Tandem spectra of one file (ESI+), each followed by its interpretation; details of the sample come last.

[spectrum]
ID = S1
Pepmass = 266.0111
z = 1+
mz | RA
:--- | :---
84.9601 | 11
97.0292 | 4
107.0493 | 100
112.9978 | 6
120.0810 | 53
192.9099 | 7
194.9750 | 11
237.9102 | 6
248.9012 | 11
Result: Low-mass fragments fit 107.0493 C7H7O+. Retention time: 1.6 min.

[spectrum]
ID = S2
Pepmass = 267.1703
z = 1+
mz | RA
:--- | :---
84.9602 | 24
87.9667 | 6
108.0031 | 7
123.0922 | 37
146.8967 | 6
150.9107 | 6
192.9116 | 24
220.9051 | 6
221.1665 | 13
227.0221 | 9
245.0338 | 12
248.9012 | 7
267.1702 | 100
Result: Ion formula C14H23N2O3+; adduct and structure open. A better scan would help confirm this. Retention time: 1.6 min.

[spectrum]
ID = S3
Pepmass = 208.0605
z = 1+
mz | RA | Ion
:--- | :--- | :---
84.9599 | 40 | 
102.9704 | 4 | 
125.9864 | 5 | 
143.9970 | 12 | 
149.0599 | 13 | C9H9O2+ (CHNO2 lost)
162.0553 | 100 | C9H8NO2+ (CH2O2 lost)
208.0607 | 15 | C10H10NO4+ (precursor)
Result: C10H10NO4+; most likely C10H9NO4 as [M+H]+. No structure assigned. Confidence 0.90. Retention time: 1.5 min.

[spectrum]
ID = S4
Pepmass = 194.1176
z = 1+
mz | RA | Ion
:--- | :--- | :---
58.0657 | 20 | C3H8N+
107.0493 | 4 | C7H7O+ (C4H9NO lost)
135.0442 | 57 | C8H7O2+ (C3H9N lost)
194.1178 | 100 | C11H16NO2+ (precursor)
Result: [M]+ of C11H16NO2; a weak lead is (4-carboxyphenyl)methyl-trimethylazanium, C[N+](C)(C)Cc1ccc(C(=O)O)cc1 or something close to it. Confidence 0.52. Retention time: 1.6 min.
Structure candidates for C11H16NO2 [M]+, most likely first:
0.48 (4-carboxyphenyl)methyl-trimethylazanium, C[N+](C)(C)Cc1ccc(C(=O)O)cc1
0.06 (3-carboxyphenyl)methyl-trimethylazanium, C[N+](C)(C)Cc1cccc(C(=O)O)c1
0.46 not listed

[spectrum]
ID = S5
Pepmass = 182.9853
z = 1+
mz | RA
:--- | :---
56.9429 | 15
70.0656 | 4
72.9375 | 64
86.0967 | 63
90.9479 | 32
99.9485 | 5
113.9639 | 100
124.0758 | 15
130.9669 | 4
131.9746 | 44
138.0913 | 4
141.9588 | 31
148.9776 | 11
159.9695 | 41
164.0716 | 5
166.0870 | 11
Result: Reads as inorganic or metal-containing ion. Confidence 0.80. Retention time: 1.6 min.

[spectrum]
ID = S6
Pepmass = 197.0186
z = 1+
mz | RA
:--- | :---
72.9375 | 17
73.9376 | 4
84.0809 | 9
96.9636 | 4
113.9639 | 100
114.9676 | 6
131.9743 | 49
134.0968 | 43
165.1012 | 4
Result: Reads as inorganic or metal-containing ion. Confidence 0.80. Retention time: 1.6 min.

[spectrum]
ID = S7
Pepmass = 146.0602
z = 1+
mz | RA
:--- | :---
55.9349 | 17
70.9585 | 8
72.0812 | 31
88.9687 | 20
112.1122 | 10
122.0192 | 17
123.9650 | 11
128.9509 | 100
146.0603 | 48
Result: Ion formula C9H8NO+; adduct and structure open. A better scan would help confirm this. Much of the strong signal is not assigned to this ion. Retention time: 1.5 min.

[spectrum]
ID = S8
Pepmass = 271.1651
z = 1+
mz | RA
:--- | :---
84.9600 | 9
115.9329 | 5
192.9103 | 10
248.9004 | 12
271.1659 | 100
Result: Reads as inorganic or metal-containing ion. A better scan would help confirm this. Confidence 0.78. Retention time: 1.6 min.

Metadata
Species: Rattus norvegicus
Mass spectrometer: Q Exactive
Preparation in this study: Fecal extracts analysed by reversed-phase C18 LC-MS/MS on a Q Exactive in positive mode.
Run details: setting: normal light-dark cycle; treatment: control diet; material: feces
Project: ONR Primary - Rat - fecal
